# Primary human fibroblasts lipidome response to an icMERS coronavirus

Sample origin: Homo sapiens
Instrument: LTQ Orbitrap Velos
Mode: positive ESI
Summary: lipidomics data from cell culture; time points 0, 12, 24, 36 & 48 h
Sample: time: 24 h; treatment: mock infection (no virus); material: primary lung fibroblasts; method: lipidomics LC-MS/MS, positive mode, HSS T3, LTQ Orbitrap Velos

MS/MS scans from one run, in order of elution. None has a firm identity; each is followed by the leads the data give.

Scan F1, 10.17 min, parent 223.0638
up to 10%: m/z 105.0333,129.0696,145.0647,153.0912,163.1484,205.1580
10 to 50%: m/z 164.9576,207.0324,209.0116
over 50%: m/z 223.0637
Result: Likely siloxane background ion. Confidence 0.95.

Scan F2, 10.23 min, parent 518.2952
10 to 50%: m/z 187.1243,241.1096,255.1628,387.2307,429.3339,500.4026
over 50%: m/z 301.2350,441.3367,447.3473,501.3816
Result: Ion formula probably C25H44NO10+. A better scan would help confirm this. Some main peaks are unassigned, so the spectrum may be mixed.

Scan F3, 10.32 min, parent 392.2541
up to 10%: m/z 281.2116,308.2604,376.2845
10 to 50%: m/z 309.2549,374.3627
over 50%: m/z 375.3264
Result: Composition C21H34N3O4+; not identified further. A better scan would help confirm this. Some main peaks are unassigned, so the spectrum may be mixed.

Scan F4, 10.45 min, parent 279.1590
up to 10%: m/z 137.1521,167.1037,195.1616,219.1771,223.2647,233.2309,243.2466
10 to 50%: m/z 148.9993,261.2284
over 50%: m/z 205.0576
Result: Composition C16H23O4+; not identified further. A better scan would help confirm this. Some main peaks are unassigned, so the spectrum may be mixed.

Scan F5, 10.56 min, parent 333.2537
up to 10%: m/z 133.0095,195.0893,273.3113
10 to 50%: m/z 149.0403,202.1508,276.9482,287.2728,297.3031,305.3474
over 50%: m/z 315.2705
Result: Ion formula probably C20H33N2O2+. A better scan would help confirm this. Some main peaks are unassigned, so the spectrum may be mixed.

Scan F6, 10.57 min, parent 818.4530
up to 10%: m/z 311.1490 [C16H23O6+]
10 to 50%: m/z 111.0439 [C6H7O2+],129.0546 [C6H9O3+],183.1016 [C10H15O3+],255.1592 [C14H23O4+],329.1594 [C16H25O7+],383.2065 [C20H31O7+],601.3214 [C30H49O12+]
over 50%: m/z 201.1123 [C10H17O4+],401.2170 [C20H33O8+]
Result: Ion formula probably C40H68NO16+. Confidence 0.73.

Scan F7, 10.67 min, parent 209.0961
up to 10%: m/z 95.0852,125.0960,135.1169,153.1274,181.1012 [C14H13+ loss of CO],191.0856 [C15H11+ loss of H2O]
10 to 50%: m/z 103.0540 [C8H7+ loss of C7H6O],105.0333 [C7H5O+ loss of C8H8]
over 50%: m/z 131.0491 [C9H7O+ loss of C6H6],209.0962 [precursor]
Result: Tentatively Chalcone, O=C(C=Cc1ccccc1)c1ccccc1 (C15H12O, [M+H]+). Confidence 0.67.
Structure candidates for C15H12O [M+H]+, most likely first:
Chalcone, O=C(C=Cc1ccccc1)c1ccccc1: 0.67
other: 0.33

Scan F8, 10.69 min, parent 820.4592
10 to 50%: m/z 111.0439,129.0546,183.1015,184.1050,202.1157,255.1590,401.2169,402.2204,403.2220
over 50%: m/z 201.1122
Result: Ion formula probably C40H68NO16+. The selected precursor is its M+2 isotope peak. Confidence 0.61.

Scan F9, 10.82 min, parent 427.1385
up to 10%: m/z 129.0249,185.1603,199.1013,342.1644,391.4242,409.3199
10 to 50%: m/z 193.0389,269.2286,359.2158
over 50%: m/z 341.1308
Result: Ion formula probably C23H23O8+. A better scan would help confirm this. Some main peaks are unassigned, so the spectrum may be mixed.

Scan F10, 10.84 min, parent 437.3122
up to 10%: m/z 210.1860,355.1541
10 to 50%: m/z 308.1964 [C16H26N3O3+ loss of C7H15NO],374.2431 [C21H32N3O3+ loss of C2H9NO]
over 50%: m/z 392.2537 [C21H34N3O4+ loss of C2H7N]
Result: Ion formula probably C23H41N4O4+. Confidence 0.54.

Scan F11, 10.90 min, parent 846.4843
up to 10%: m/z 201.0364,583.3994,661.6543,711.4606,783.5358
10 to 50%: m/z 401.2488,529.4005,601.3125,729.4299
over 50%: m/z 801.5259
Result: Ion formula probably C42H72NO16+. A better scan would help confirm this. Some main peaks are unassigned, so the spectrum may be mixed.

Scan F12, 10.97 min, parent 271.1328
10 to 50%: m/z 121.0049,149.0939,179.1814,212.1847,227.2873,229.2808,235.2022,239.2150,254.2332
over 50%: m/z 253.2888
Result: Composition C17H19O3+; not identified further. A better scan would help confirm this. Some main peaks are unassigned, so the spectrum may be mixed.

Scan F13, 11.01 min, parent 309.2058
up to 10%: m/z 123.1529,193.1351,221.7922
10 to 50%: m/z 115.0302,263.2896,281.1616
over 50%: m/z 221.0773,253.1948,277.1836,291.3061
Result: Composition C18H29O4+; not identified further. A better scan would help confirm this. Some main peaks are unassigned, so the spectrum may be mixed.

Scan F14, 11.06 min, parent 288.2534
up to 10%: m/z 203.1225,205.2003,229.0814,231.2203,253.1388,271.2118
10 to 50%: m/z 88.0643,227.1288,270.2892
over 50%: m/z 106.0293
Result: Ion formula probably C16H34NO3+.

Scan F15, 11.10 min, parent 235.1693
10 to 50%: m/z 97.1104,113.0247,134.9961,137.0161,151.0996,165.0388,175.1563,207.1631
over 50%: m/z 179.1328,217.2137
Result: Composition C15H23O2+; not identified further. A better scan would help confirm this. Some main peaks are unassigned, so the spectrum may be mixed.
